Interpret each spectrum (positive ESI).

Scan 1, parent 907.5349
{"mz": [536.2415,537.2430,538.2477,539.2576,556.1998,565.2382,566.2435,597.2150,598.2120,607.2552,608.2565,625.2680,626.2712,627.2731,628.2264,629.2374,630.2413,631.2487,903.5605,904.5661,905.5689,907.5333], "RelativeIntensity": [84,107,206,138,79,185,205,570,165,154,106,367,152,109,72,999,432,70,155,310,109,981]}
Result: Best ion formula, uncertain: C55H72N4NaO6+. This scan alone may not settle the call. Retention time: 12.1 min.
Fragment ions: 537.2430: C38H33O3+; 565.2382: C39H33O4+; 597.2150: C36H32NNaO6+•; 907.5333: C55H72N4NaO6+ (precursor)

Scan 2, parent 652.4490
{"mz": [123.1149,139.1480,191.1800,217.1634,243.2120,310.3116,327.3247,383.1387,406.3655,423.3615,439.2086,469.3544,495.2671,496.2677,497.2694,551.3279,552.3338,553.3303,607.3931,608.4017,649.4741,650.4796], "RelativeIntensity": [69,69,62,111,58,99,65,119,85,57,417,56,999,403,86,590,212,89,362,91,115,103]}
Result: Precursor loses C2H7N to 607.3931. Fragments with one fitting formula: 139.1480 C10H19+. Retention time: 9.6 min.

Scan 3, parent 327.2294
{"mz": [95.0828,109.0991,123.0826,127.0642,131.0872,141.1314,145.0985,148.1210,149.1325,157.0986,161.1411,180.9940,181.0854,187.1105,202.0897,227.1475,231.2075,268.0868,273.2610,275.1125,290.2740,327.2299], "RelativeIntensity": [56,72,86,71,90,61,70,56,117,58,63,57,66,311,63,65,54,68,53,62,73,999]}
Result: Best ion formula, uncertain: C20H32NaO2+. Retention time: 6.7 min.

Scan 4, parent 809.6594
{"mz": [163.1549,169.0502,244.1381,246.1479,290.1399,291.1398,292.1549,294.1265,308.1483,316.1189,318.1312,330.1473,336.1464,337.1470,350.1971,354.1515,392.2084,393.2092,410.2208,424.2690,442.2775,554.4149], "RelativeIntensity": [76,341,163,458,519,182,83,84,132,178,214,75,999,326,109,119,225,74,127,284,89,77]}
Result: Fragments with one fitting formula: 163.1549 C6H19N4O+. Retention time: 9.9 min.

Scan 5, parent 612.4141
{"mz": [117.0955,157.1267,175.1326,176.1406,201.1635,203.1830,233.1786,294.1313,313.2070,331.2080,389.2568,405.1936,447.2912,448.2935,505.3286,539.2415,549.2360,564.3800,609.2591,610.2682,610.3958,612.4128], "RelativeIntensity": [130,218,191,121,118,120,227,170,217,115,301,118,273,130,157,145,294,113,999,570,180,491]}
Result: Unassigned. Retention time: 7.7 min.

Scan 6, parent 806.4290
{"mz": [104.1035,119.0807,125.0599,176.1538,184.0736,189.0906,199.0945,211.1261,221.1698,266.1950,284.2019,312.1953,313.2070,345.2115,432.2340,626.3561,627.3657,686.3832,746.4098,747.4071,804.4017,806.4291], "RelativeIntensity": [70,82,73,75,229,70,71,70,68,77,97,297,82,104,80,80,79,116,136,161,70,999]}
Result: Precursor loses C2H4O2 to 746.4098. Fragments with one fitting formula: 125.0599 C7H9O2+, 119.0807 C4H11N2O2+. Retention time: 7.1 min.

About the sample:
Organism: Atta texana
Acquired on: maXis
Study design: A laboratory Atta texana fungus garden fed maple leaves was deconstructed into maple leaves, four fungus garden layers (A to D, top to bottom) and three trash locations (top, middle, bottom). Extracts were profiled by LC-MS/MS to map how molecules change as plant material passes through the garden.
Material: fungus garden
Setting: fungus garden layer B
Extract: dichloromethane-methanol (2:1)
Method: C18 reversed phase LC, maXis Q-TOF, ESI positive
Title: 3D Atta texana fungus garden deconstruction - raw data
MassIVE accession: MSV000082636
